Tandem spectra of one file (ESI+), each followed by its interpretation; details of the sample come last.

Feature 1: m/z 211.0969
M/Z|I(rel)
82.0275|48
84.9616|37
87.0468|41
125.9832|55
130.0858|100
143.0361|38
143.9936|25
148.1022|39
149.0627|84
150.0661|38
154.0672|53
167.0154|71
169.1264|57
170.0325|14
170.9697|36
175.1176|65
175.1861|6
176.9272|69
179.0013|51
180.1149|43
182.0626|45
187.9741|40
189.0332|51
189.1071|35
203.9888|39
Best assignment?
Ion formula probably C11H15O4+. This scan alone may not settle the call. Some main peaks are unassigned, so the spectrum may be mixed. RT 3.5 min.

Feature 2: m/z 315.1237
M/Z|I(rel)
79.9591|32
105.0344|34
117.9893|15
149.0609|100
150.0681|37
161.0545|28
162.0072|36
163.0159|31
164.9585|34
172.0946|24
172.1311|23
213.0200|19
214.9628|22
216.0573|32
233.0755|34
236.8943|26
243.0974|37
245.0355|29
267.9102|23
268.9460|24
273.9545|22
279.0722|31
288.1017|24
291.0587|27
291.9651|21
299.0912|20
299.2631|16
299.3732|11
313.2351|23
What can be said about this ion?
Ion formula probably C18H19O5+. This scan alone may not settle the call. Some main peaks are unassigned, so the spectrum may be mixed. RT 3.5 min.

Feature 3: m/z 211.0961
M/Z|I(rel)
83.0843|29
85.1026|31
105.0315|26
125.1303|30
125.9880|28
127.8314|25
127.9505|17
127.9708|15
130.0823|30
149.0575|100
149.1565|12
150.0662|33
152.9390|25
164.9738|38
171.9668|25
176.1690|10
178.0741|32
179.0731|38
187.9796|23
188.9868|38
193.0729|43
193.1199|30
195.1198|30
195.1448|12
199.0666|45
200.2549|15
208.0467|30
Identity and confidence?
The ion is C11H15O4+. This scan alone may not settle the call. Some main peaks are unassigned, so the spectrum may be mixed. RT 3.6 min.

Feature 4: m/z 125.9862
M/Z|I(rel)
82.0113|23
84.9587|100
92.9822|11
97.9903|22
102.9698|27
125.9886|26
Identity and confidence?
Reads as inorganic or metal-containing ion. This scan alone may not settle the call. RT 3.6 min.

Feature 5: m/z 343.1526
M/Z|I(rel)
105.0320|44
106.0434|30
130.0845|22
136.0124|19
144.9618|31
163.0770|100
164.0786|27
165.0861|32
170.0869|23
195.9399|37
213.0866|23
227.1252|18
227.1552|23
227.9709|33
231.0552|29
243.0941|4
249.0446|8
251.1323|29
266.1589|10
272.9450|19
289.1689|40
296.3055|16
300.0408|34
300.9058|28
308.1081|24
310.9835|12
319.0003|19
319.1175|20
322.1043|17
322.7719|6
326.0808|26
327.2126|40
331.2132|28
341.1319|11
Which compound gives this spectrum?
The ion is C20H23O5+. This scan alone may not settle the call. Some main peaks are unassigned, so the spectrum may be mixed. RT 3.6 min.

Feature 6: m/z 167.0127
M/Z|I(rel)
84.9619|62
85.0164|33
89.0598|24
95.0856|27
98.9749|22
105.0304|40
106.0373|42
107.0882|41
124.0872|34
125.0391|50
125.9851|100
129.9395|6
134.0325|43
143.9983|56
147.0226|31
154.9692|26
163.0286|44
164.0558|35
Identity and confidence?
No formula scored well. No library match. RT 3.6 min.

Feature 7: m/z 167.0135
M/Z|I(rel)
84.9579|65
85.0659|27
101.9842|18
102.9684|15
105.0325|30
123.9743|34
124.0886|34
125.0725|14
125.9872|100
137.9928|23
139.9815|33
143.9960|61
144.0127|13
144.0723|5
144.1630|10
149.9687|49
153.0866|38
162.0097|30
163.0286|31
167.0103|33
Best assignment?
No formula scored well. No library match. RT 3.6 min.

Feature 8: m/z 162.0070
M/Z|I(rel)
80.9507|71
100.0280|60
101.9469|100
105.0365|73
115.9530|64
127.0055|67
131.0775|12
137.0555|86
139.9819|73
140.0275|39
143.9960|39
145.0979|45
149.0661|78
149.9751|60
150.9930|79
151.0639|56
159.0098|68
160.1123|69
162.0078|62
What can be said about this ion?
Mass differences fit H2O to 143.9960. No formula scored well. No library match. RT 3.7 min.

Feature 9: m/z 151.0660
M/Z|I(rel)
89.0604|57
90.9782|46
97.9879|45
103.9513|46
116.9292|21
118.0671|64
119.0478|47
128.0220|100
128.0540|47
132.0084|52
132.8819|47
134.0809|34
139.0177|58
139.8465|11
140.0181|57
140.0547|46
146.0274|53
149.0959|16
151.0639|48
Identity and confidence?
By mass alone: 89.0604 C4H9O2+. No formula scored well. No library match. RT 3.8 min.

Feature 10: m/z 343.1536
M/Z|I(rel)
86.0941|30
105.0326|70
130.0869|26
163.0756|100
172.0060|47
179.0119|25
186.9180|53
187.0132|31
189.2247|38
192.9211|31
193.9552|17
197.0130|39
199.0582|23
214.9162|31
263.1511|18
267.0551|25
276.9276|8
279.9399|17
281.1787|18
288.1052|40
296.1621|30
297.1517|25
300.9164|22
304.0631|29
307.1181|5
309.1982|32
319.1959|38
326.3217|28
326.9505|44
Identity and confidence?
Ion formula probably C20H23O5+. Some main peaks are unassigned, so the spectrum may be mixed. RT 3.8 min.

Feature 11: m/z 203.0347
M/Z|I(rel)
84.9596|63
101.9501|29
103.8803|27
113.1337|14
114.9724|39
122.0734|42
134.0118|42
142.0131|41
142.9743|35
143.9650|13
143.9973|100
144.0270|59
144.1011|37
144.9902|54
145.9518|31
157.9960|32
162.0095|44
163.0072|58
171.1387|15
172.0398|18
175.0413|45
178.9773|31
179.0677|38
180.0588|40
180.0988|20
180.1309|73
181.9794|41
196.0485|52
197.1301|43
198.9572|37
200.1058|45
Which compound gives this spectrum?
No formula scored well. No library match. RT 3.8 min.

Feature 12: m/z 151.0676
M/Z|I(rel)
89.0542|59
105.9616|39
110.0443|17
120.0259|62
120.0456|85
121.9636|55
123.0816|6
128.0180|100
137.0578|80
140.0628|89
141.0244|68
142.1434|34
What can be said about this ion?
Mass differences fit CH5N to 120.0259. No formula scored well. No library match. RT 3.8 min.

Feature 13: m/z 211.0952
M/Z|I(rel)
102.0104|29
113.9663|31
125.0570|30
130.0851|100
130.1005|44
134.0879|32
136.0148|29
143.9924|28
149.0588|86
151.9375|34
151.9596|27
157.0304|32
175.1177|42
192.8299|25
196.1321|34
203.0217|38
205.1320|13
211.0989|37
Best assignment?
Ion formula probably C11H15O4+. This scan alone may not settle the call. Some main peaks are unassigned, so the spectrum may be mixed. RT 3.8 min.

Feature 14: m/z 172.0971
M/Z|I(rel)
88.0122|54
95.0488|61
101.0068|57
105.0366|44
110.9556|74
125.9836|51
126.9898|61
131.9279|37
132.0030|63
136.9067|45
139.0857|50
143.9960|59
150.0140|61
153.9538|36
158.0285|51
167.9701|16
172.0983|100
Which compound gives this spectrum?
Ion formula probably C8H14NO3+. This scan alone may not settle the call. Some main peaks are unassigned, so the spectrum may be mixed. RT 3.8 min.

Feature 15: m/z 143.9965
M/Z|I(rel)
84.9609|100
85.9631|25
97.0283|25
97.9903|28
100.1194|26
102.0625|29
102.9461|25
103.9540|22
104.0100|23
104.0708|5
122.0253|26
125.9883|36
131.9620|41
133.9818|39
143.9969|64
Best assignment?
Reads as inorganic or metal-containing ion. This scan alone may not settle the call. RT 3.8 min.

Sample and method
Sample origin: Homo sapiens
Acquired on: maXis (Bruker Daltonics maXis series)
Preparation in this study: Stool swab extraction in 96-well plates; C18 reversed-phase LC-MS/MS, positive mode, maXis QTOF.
Sample: material: human stool
Dataset: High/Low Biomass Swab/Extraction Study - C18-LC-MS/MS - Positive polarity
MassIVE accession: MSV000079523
